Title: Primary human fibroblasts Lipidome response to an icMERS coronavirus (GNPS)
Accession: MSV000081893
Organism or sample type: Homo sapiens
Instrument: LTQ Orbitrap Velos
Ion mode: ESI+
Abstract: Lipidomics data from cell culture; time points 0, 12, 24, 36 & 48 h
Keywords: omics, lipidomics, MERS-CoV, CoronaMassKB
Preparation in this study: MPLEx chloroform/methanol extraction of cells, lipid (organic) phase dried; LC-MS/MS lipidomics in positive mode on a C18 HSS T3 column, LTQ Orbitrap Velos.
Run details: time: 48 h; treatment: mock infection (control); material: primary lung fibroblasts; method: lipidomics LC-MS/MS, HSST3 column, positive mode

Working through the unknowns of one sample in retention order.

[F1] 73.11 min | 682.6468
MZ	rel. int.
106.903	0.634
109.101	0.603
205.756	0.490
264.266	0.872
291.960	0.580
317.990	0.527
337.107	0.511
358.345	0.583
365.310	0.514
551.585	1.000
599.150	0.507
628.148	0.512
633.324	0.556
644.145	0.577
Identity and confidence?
Fragments: 358.345 C25H44N+, 109.101 C8H13+. Best ion formula, uncertain: C46H84NO2+.

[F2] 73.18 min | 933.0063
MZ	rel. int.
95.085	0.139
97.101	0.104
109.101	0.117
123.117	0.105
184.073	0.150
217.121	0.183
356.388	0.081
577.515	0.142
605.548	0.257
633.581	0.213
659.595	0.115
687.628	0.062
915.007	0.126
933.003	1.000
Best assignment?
Small ions: 123.117 C9H15+, 109.101 C8H13+, 97.101 C7H13+, 95.085 C7H11+. Formula: undetermined. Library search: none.

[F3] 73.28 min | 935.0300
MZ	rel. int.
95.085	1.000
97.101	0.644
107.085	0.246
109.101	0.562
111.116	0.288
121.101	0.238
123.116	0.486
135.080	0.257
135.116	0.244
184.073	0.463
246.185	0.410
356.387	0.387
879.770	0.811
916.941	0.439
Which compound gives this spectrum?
Small ions: 135.116 C10H15+, 123.116 C9H15+, 121.101 C9H13+, 111.116 C8H15+, 109.101 C8H13+, 107.085 C8H11+, 97.101 C7H13+, 95.085 C7H11+. Formula: undetermined. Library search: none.

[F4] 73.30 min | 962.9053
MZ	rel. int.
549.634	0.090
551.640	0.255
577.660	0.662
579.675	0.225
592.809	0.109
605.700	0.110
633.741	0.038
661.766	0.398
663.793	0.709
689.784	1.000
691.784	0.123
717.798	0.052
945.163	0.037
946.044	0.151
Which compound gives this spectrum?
Best ion formula, uncertain: C61H120NO6+. A better scan would help confirm this.

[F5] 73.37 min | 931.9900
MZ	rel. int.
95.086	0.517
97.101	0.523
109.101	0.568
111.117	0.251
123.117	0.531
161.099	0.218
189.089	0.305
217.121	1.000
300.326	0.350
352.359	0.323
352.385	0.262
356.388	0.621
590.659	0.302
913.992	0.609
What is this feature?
Small ions: 123.117 C9H15+, 111.117 C8H15+, 109.101 C8H13+, 97.101 C7H13+, 95.086 C7H11+. Formula: undetermined. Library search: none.

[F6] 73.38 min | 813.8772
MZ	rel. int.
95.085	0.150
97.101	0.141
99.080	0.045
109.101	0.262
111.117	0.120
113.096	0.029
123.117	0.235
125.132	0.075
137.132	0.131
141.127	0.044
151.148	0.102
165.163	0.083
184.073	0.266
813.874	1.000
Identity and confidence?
Small ions: 165.163 C12H21+, 151.148 C11H19+, 137.132 C10H17+, 123.117 C9H15+, 111.117 C8H15+, 109.101 C8H13+, 97.101 C7H13+, 95.085 C7H11+. Formula: undetermined. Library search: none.

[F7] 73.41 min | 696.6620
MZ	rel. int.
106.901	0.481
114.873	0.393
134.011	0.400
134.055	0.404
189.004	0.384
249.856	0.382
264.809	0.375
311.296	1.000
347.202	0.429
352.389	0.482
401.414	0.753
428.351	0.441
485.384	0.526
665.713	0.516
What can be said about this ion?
Best ion formula, uncertain: C47H86NO2+. A better scan would help confirm this.

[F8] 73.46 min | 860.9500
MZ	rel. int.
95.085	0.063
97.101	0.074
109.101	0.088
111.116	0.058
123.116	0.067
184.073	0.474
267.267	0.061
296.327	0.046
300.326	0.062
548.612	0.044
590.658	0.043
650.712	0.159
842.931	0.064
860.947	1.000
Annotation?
Small ions: 123.116 C9H15+, 111.116 C8H15+, 109.101 C8H13+, 97.101 C7H13+, 95.085 C7H11+. Formula: undetermined. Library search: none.
